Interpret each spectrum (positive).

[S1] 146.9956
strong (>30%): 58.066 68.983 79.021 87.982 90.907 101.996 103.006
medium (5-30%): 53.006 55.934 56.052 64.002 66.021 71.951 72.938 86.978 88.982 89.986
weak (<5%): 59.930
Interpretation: Best ion formula, uncertain: C4H4ClN2O2+. A better scan would help confirm this. Much of the strong signal is not assigned to this ion. Eluted at 0.8 min.

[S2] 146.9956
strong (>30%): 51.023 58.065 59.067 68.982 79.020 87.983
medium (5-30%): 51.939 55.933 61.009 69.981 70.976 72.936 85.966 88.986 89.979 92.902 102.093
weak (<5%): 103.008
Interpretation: Reads as inorganic or metal-containing ion. Eluted at 0.7 min.

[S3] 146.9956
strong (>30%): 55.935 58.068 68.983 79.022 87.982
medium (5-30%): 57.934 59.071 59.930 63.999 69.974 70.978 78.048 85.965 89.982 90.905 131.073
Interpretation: Reads as inorganic or metal-containing ion. A better scan would help confirm this. Eluted at 0.6 min.

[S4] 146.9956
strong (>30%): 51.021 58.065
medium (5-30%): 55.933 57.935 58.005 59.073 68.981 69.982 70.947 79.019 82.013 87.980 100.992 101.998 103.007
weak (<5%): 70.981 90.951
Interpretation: Reads as inorganic or metal-containing ion. A better scan would help confirm this. Eluted at 0.8 min.

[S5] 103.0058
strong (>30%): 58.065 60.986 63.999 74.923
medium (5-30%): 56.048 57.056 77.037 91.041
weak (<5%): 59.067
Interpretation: No formula scored well. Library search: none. Eluted at 0.6 min.

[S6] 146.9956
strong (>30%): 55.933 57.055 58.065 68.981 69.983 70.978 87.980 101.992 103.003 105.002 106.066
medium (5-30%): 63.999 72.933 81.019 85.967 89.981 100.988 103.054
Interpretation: Best ion formula, uncertain: C4H4ClN2O2+. A better scan would help confirm this. Much of the strong signal is not assigned to this ion. Eluted at 0.7 min.

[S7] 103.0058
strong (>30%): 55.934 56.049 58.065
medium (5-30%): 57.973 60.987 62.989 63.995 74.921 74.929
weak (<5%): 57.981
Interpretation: No formula scored well. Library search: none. Eluted at 0.6 min.

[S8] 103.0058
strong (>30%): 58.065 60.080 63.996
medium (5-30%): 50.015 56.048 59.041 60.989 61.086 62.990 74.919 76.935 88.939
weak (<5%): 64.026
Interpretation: No formula scored well. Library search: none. Eluted at 0.7 min.

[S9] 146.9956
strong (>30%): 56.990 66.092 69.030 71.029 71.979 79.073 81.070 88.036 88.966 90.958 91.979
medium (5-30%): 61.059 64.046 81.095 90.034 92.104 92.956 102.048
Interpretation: Best ion formula, uncertain: C4H4ClN2O2+. A better scan would help confirm this. Much of the strong signal is not assigned to this ion. Eluted at 0.7 min.

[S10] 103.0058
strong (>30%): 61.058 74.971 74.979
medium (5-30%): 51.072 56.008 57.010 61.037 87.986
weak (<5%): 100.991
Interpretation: Reads as inorganic or metal-containing ion. A better scan would help confirm this. Eluted at 0.6 min.

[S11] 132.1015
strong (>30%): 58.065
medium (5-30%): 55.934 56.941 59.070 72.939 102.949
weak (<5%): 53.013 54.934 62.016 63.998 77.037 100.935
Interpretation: C6H14NO2+; most likely C6H13NO2 as [M+H]+. No structure assigned. Likely class: Carboxylic acids and derivatives. Eluted at 0.7 min.
Peaks: 58.065: C3H8N+

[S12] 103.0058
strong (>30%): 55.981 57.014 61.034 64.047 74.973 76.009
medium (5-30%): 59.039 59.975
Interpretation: Reads as inorganic or metal-containing ion. A better scan would help confirm this. Eluted at 0.8 min.

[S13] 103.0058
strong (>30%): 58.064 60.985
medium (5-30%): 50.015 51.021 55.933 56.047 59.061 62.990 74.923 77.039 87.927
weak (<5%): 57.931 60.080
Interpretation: Reads as inorganic or metal-containing ion. A better scan would help confirm this. Eluted at 0.7 min.

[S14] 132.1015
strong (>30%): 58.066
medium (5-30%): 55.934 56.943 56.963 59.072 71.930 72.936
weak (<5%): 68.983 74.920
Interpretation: C6H14NO2+; most likely C6H13NO2 as [M+H]+. No structure assigned. Eluted at 0.7 min.
Peaks: 58.066: C3H8N+

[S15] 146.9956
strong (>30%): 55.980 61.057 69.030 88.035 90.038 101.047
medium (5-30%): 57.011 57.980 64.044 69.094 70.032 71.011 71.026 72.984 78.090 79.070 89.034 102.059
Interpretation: Best ion formula, uncertain: C4H4ClN2O2+. A better scan would help confirm this. Much of the strong signal is not assigned to this ion. Eluted at 0.6 min.

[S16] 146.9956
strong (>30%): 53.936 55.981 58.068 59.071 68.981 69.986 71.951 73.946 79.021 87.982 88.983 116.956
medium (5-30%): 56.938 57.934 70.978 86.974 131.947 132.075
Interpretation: Reads as inorganic or metal-containing ion. A better scan would help confirm this. Eluted at 0.6 min.

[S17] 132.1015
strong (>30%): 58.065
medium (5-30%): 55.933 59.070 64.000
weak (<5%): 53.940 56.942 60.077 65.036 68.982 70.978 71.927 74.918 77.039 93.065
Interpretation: C6H14NO2+; most likely C6H13NO2 as [M+H]+. No structure assigned. Likely class: Carboxylic acids and derivatives. Eluted at 0.8 min.
Peaks: 58.065: C3H8N+

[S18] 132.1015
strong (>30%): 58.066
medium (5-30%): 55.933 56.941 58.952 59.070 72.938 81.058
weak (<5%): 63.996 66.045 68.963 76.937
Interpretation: C6H14NO2+; most likely C6H13NO2 as [M+H]+. No structure assigned. Likely class: Carboxylic acids and derivatives. Eluted at 0.7 min.
Peaks: 58.066: C3H8N+

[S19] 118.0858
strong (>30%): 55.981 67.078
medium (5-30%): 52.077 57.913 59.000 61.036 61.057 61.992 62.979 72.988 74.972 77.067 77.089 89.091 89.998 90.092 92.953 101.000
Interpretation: Ion formula C5H12NO2+; adduct and structure open. Much of the strong signal is not assigned to this ion. Eluted at 0.7 min.

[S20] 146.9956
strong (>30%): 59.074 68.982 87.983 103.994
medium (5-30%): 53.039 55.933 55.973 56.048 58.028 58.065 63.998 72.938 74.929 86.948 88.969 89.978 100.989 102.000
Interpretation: Reads as inorganic or metal-containing ion. A better scan would help confirm this. Eluted at 0.7 min.

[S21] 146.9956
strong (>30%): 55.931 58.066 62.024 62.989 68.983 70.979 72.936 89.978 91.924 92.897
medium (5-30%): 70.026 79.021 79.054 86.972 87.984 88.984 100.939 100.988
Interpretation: Reads as inorganic or metal-containing ion. A better scan would help confirm this. Eluted at 0.7 min.

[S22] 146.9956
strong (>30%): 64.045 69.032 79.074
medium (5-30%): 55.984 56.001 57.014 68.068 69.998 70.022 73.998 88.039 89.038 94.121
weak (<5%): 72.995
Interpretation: Best ion formula, uncertain: C4H4ClN2O2+. A better scan would help confirm this. Much of the strong signal is not assigned to this ion. Eluted at 0.7 min.

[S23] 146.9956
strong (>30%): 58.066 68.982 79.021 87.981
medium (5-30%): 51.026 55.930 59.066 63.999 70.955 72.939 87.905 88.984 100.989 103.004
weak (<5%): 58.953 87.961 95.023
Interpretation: Reads as inorganic or metal-containing ion. A better scan would help confirm this. Eluted at 0.7 min.

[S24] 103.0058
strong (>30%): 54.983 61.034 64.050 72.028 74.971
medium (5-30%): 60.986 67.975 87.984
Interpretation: Reads as inorganic or metal-containing ion. A better scan would help confirm this. Eluted at 0.7 min.

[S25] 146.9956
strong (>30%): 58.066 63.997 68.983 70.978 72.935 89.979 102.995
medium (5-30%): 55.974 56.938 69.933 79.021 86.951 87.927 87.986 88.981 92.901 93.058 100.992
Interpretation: Reads as inorganic or metal-containing ion. A better scan would help confirm this. Eluted at 0.7 min.

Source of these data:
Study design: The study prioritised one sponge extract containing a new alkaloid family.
Sample: run type: standard; method: UPLC-QTOF MS/MS, Agilent 6545
Dataset: Marine Specimens Lab
